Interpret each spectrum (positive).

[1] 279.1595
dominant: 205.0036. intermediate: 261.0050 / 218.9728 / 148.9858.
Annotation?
Best ion formula, uncertain: C16H23O4+. A better scan would help confirm this. Much of the strong signal is not assigned to this ion. RT 0.5 min.

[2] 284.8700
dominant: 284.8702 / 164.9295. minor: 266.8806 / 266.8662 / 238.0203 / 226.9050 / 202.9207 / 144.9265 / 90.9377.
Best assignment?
Likely inorganic or metal-containing ion. Estimated probability 0.80. RT 0.8 min.

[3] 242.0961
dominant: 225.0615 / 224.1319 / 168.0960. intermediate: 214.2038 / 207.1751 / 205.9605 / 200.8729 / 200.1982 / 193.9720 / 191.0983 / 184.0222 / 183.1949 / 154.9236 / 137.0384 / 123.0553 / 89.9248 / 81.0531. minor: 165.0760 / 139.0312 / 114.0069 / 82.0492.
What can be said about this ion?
Neutral losses: C2H2O3 to 168.0960. By mass alone: 123.0553 C6H7N2O+. RT 0.5 min.

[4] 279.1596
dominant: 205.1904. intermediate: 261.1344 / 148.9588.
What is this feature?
Best ion formula, uncertain: C16H23O4+. A better scan would help confirm this. Much of the strong signal is not assigned to this ion. RT 0.8 min.

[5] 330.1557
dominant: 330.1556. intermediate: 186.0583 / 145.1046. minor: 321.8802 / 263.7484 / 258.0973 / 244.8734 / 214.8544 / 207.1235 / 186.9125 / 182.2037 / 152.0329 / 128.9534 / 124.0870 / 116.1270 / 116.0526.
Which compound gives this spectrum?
Candidate ion formulas, none certain: C16H28NO2S2+ (score 0.70, explains 60%). The first would be C16H27NO2S2 as [M+H]+. If C16H28NO2S2+: main product ions: 258.0973 C12H20NOS2+, 207.1235 C10H23S2+, 186.0583 C8H12NO2S+, 145.1046 C8H17S+, 116.0526 C5H10NS+. RT 0.6 min.

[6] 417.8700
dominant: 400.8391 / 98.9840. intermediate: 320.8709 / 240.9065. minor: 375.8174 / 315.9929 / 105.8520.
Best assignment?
Likely inorganic or metal-containing ion. Estimated probability 0.80. RT 0.6 min.

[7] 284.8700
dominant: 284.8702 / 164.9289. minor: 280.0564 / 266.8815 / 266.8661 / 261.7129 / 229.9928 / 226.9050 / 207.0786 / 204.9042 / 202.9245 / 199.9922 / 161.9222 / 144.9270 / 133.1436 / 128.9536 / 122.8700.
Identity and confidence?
Likely inorganic or metal-containing ion. Estimated probability 0.80. RT 0.2 min.

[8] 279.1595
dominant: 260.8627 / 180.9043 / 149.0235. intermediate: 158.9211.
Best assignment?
Best ion formula, uncertain: C16H23O4+. RT 0.5 min.

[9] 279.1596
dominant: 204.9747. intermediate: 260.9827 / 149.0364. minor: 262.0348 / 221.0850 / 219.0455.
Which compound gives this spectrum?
Best ion formula, uncertain: C16H23O4+. A better scan would help confirm this. Much of the strong signal is not assigned to this ion. RT 0.3 min.

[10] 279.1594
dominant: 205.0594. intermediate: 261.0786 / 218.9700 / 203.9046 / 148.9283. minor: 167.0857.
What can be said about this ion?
Best ion formula, uncertain: C16H23O4+. A better scan would help confirm this. Much of the strong signal is not assigned to this ion. RT 0.9 min.

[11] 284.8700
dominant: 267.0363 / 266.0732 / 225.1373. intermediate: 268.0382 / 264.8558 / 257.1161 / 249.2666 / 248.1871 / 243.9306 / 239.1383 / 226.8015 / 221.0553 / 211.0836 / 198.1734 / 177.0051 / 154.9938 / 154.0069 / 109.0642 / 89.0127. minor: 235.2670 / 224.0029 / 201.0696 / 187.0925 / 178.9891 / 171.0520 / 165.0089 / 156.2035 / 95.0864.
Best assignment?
Likely inorganic or metal-containing ion. A better scan would help confirm this. Estimated probability 0.78. RT 0.4 min.

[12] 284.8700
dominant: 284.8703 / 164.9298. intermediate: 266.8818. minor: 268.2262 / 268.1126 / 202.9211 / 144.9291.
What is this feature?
Likely inorganic or metal-containing ion. Estimated probability 0.80. RT 1.2 min.

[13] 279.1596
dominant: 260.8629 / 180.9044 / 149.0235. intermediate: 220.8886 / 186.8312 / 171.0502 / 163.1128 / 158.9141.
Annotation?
Composition C16H23O4+; not identified further. A better scan would help confirm this. RT 0.3 min.

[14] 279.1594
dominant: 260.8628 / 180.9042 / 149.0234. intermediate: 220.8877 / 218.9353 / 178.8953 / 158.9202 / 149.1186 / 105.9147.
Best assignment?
Composition C16H23O4+; not identified further. A better scan would help confirm this. RT 0.9 min.

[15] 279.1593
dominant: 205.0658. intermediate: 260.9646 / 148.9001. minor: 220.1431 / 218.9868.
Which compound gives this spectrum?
Composition C16H23O4+; not identified further. A better scan would help confirm this. Much of the strong signal is not assigned to this ion. RT 1.2 min.

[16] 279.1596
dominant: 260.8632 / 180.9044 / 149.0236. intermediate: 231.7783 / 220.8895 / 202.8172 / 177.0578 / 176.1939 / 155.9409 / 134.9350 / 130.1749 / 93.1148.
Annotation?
Composition C16H23O4+; not identified further. A better scan would help confirm this. RT 0.1 min.

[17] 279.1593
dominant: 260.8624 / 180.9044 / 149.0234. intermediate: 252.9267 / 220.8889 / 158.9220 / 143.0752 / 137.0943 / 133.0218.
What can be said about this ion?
Composition C16H23O4+; not identified further. A better scan would help confirm this. RT 1.1 min.

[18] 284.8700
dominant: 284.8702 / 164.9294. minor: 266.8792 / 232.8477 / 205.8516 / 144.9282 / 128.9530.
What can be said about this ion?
Likely inorganic or metal-containing ion. Estimated probability 0.80. RT 0.4 min.

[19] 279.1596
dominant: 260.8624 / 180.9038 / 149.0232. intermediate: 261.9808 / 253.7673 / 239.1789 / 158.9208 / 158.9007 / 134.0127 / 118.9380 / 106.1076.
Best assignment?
Composition C16H23O4+; not identified further. A better scan would help confirm this. RT 0.7 min.

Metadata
Organism or sample type: Homo sapiens
MS platform: LTQ Velos ETD
Clinical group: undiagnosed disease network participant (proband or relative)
Material: blood plasma
Method: LC-MS/MS lipidomics, positive mode
Project: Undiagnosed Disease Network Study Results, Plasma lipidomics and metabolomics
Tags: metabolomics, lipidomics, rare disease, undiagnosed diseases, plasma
